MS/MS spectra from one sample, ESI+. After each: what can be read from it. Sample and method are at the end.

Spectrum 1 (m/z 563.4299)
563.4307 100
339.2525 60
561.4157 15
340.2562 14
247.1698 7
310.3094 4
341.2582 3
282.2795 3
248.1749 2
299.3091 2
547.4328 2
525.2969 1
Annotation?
Ion formula probably C32H60NaO6+. tR 327 s.

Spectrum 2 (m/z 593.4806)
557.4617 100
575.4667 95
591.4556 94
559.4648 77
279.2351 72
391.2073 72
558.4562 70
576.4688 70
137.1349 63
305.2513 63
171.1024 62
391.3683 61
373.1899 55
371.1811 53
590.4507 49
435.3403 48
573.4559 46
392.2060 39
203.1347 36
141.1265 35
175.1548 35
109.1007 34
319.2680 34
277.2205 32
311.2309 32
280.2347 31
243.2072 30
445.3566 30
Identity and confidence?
Ion formula probably C36H65O6+. Much of the strong signal is not assigned to this ion. tR 327 s.

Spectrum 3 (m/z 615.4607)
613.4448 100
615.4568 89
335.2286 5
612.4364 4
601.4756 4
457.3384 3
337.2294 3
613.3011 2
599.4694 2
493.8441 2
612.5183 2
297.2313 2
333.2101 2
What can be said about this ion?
Ion formula probably C36H64NaO6+. A better scan would help confirm this. tR 327 s.

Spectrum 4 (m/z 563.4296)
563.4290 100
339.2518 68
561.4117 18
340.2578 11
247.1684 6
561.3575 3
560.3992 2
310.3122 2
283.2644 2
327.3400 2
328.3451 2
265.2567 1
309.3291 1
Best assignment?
Ion formula probably C32H60NaO6+. tR 328 s.

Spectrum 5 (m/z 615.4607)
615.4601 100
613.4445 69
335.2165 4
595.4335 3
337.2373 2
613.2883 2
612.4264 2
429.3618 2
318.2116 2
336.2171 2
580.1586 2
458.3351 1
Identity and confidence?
Ion C36H64NaO6+, likely [M+Na]+ of C36H64O6; structure open. tR 328 s.

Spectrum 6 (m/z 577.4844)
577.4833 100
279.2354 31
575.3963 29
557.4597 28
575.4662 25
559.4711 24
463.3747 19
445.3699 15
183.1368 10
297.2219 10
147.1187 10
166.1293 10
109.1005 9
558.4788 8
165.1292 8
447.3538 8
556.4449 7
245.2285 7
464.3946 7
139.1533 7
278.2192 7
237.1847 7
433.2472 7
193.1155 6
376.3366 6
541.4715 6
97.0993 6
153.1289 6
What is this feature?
Ion formula C36H65O5+; adduct and structure open. A better scan would help confirm this. tR 328 s.

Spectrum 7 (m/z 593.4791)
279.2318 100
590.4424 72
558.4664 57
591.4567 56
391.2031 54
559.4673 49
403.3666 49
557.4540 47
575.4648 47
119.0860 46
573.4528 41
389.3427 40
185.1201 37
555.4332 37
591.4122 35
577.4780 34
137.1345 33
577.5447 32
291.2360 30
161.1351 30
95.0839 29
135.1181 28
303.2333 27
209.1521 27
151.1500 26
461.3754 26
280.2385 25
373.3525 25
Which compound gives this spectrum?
Ion formula probably C36H65O6+. tR 328 s.

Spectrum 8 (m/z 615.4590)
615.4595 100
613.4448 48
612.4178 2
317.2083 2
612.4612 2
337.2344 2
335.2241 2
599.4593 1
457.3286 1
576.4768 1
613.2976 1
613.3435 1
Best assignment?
Ion formula probably C36H64NaO6+. tR 328 s.

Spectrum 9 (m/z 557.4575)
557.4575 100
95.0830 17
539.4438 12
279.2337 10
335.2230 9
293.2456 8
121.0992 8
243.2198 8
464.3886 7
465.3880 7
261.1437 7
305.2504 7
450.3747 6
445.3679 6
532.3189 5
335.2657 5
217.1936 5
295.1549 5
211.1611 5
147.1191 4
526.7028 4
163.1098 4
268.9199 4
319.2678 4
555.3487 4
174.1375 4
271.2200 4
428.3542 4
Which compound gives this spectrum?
Ion formula C36H61O4+; adduct and structure open. A better scan would help confirm this. tR 328 s.

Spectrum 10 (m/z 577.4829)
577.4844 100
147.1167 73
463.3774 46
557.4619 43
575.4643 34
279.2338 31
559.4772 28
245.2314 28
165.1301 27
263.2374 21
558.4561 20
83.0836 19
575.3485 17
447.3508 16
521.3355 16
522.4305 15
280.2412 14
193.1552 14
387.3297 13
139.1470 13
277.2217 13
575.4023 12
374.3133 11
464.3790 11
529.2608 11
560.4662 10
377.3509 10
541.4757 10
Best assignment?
Ion formula probably C36H65O5+. tR 329 s.

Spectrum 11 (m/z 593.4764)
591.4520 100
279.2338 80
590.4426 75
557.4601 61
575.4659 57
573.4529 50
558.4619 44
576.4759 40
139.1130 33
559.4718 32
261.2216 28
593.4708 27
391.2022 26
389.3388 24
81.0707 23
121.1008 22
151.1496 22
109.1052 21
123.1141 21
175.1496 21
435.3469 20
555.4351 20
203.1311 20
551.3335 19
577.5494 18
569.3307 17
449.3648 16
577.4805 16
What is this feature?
Ion formula probably C36H65O6+. tR 329 s.
Peaks:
  81.0707 C6H9+
  121.1008 C9H13+
  139.1130 C9H15O+
  151.1496 C11H19+
  175.1496 C13H19+
  261.2216 C18H29O+
  279.2338 C18H31O2+
  389.3388 C26H45O2+
  435.3469 C27H47O4+
  449.3648 C28H49O4+
  557.4601 C36H61O4+
  575.4659 C36H63O5+
  593.4708 C36H65O6+ precursor

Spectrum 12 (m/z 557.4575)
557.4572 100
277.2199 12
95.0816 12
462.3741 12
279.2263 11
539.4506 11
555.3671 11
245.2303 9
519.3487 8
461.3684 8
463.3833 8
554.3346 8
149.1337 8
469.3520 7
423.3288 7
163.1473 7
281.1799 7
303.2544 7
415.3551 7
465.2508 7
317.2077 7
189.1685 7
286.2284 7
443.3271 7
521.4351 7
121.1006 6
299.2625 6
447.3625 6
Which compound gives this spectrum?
Ion formula C36H61O4+; adduct and structure open. A better scan would help confirm this. tR 329 s.

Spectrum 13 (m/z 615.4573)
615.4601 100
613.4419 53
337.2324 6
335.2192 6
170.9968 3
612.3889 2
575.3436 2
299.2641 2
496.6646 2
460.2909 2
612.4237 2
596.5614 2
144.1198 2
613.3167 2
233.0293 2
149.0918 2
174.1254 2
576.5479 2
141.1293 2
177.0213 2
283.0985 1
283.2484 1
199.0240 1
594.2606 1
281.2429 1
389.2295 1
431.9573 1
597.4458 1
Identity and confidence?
Ion formula probably C36H64NaO6+. A better scan would help confirm this. tR 330 s.

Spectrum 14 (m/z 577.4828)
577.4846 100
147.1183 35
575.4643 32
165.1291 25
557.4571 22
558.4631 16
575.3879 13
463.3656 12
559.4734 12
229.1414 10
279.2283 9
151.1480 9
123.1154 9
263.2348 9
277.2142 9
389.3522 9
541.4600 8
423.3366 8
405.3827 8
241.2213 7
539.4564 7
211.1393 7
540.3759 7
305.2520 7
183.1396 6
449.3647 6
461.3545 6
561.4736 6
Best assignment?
Ion formula C36H65O5+; adduct and structure open. A better scan would help confirm this. tR 330 s.

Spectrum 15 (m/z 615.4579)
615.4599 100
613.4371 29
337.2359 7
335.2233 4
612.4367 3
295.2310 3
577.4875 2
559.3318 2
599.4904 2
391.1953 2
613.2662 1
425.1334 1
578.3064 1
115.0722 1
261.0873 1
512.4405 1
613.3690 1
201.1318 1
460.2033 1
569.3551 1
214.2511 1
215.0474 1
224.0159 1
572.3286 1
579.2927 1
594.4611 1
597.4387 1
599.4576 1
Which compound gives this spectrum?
Ion formula probably C36H64NaO6+. A better scan would help confirm this. tR 330 s.

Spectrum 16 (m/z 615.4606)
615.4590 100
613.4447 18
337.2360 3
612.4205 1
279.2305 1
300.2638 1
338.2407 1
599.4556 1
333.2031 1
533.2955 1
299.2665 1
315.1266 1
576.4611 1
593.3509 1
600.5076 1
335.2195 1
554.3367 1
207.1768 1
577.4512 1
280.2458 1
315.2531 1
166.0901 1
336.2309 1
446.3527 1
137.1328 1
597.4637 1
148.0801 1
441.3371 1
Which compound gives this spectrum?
Ion formula probably C36H64NaO6+. A better scan would help confirm this. tR 331 s.

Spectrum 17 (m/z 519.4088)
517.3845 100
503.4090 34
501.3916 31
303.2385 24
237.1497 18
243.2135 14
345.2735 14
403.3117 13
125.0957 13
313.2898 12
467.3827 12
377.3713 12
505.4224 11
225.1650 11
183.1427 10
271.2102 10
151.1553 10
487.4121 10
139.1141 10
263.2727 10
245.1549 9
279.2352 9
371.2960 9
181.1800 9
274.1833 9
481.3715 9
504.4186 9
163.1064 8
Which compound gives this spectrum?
Low-mass fragments fit 163.1064 C6H15N2O3+. Formula: undetermined. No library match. tR 334 s.

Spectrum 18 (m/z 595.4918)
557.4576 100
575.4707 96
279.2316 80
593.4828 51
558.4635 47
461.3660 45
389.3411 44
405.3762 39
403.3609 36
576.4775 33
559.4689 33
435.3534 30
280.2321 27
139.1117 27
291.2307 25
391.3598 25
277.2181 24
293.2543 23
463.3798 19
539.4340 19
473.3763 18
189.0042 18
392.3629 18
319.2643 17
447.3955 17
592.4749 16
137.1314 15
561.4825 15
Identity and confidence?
Ion formula probably C36H67O6+. A better scan would help confirm this. tR 334 s.
Peaks:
  137.1314 C10H17+
  139.1117 C9H15O+
  277.2181 C18H29O2+
  279.2316 C18H31O2+
  291.2307 C19H31O2+
  319.2643 C21H35O2+
  389.3411 C26H45O2+
  391.3598 C26H47O2+
  403.3609 C27H47O2+
  405.3762 C27H49O2+
  447.3955 C33H51+
  463.3798 C29H51O4+
  539.4340 C32H59O6+
  559.4689 C36H63O4+

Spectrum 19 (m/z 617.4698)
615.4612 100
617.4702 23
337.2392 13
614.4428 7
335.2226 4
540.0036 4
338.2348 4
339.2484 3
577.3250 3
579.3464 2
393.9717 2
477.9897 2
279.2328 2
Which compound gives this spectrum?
Ion C36H66NaO6+, likely [M+Na]+ of C36H66O6; structure open. tR 335 s.

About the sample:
Sample origin: Homo sapiens
Acquired on: maXis
Preparation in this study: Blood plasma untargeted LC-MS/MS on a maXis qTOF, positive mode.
Method: LC-MS/MS positive mode maXis
Clinical group: before antibiotics
Material: blood plasma
Time: 030 min after dosing
Treatment: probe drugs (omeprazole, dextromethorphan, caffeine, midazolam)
Project: INN - Drug Metabolism Blood
Accession: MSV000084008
